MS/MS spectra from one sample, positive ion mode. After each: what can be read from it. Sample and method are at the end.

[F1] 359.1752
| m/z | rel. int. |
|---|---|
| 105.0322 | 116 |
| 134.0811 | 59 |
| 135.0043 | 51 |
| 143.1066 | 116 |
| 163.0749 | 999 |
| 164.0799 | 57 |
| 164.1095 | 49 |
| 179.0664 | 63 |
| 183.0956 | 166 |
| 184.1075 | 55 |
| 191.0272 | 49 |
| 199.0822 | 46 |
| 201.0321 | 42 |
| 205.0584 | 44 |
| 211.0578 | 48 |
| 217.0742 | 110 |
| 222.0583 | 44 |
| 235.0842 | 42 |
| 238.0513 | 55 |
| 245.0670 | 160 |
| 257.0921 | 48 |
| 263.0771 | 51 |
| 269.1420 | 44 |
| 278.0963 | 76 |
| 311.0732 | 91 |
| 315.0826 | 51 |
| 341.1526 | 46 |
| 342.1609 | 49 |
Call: Fragments with one fitting formula: 143.1066 C8H15O2+, 134.0811 C5H12NO3+. Eluted at 59 s.

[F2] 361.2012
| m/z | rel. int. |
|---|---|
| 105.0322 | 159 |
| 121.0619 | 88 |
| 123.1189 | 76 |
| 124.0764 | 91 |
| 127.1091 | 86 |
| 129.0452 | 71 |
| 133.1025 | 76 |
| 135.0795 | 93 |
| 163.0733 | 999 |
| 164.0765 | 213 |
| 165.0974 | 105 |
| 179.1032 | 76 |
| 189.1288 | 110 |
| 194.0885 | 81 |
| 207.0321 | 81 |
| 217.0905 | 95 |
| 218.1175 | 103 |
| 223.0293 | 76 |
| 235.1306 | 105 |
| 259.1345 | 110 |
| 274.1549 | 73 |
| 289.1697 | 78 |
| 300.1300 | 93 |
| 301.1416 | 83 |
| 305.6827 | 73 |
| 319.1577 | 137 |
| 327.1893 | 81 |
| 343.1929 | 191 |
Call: Best ion formula, uncertain: C21H29O5+. Much of the strong signal is not assigned to this ion. Eluted at 212 s.

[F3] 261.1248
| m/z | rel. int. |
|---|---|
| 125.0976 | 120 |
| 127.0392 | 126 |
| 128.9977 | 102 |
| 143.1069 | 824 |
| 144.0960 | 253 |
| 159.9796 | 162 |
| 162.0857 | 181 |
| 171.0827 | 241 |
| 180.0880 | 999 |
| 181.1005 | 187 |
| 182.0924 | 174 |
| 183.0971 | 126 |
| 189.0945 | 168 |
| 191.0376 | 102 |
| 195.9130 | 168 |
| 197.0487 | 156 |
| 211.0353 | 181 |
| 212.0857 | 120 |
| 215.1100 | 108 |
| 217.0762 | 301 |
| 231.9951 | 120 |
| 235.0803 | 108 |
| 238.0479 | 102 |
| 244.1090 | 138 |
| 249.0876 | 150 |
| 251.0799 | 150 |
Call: Fragments with one fitting formula: 143.1069 C8H15O2+, 127.0392 C6H7O3+. Eluted at 61 s.

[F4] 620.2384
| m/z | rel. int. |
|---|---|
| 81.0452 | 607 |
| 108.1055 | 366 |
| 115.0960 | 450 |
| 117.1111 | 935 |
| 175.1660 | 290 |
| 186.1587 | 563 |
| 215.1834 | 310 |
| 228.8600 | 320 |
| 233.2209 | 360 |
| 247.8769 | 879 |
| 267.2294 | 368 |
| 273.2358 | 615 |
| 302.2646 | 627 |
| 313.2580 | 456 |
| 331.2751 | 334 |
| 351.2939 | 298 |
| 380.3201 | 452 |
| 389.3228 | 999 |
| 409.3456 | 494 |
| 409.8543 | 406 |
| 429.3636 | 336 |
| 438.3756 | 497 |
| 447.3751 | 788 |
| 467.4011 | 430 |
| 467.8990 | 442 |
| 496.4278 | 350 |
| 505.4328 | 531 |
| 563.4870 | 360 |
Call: Fragments with one fitting formula: 81.0452 C4H5N2+. Eluted at 578 s.

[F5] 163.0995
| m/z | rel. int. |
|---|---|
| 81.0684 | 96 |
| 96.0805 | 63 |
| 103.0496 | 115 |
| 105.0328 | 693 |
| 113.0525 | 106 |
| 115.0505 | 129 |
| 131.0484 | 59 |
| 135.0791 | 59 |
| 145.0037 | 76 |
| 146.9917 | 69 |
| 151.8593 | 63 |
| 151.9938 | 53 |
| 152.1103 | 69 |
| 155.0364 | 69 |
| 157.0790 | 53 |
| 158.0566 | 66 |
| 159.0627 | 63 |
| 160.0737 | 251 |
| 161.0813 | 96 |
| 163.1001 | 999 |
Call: Fragments with one fitting formula: 96.0805 C6H10N+. Eluted at 140 s.

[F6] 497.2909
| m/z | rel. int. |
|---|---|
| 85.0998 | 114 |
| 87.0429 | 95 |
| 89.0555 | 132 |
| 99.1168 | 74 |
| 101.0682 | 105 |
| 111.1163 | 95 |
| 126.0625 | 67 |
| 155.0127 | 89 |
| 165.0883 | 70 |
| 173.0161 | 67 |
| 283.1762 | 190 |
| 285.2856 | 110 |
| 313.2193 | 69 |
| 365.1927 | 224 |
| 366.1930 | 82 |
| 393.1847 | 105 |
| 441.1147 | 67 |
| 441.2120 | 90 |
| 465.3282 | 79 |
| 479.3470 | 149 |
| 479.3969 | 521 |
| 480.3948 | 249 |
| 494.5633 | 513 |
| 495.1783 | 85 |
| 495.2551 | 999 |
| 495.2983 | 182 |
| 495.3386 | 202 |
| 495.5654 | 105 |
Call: Fragments with one fitting formula: 111.1163 C8H15+, 99.1168 C7H15+. Eluted at 435 s.

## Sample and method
Source: Homo sapiens
Instrument: maXis
Study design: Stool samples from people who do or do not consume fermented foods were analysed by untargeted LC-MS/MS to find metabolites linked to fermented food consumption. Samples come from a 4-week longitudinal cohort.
Run details: material: feces
Title: Danone fermentation study
Keywords: fecal, fermentation, fermented foods
MassIVE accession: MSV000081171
